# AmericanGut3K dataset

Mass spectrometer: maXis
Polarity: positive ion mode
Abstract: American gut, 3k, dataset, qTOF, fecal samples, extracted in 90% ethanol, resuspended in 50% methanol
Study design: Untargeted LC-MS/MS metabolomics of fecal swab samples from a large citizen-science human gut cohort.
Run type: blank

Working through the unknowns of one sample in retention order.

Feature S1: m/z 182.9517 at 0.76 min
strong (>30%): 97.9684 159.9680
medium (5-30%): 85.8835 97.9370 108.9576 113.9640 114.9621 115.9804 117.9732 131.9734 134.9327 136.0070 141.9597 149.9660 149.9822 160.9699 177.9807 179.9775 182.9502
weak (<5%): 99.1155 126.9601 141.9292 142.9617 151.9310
Reads as inorganic or metal-containing ion. (p = 0.80)

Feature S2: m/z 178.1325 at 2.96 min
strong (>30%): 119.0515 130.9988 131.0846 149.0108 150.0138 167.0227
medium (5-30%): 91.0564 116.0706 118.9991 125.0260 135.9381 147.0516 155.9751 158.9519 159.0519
Fragments with one fitting formula: 131.0846 C10H11+.

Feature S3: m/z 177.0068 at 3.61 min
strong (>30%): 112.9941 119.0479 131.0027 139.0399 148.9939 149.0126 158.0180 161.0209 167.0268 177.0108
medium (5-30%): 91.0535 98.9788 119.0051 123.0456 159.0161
Mass differences fit CO to 149.0126.

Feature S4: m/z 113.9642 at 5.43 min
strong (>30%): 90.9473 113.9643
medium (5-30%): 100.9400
Probably not a sample metabolite as such: iron adduct ion, FeC2H4NO+. A better scan would help confirm this. (p = 0.94)

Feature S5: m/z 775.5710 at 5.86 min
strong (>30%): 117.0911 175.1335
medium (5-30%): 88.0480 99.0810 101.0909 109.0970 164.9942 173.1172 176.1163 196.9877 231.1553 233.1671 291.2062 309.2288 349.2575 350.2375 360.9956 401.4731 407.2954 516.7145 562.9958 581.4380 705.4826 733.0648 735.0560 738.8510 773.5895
Fragments with one fitting formula: 173.1172 C9H17O3+, 117.0911 C6H13O2+, 99.0810 C6H11O+.

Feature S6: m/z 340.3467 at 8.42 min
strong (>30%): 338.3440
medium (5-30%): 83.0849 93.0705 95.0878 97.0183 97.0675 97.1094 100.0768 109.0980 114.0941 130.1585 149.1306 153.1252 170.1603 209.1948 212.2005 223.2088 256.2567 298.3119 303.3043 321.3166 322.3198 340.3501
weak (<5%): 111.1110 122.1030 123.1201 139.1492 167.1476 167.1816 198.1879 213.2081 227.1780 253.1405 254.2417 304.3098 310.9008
Fragments with one fitting formula: 130.1585 C8H20N+, 93.0705 C7H9+, 83.0849 C6H11+.

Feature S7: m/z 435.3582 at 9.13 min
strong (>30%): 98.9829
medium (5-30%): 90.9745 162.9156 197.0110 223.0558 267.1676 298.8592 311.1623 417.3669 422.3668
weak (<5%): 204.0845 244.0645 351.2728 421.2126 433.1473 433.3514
Ion formula probably C24H52O4P+. A better scan would help confirm this.
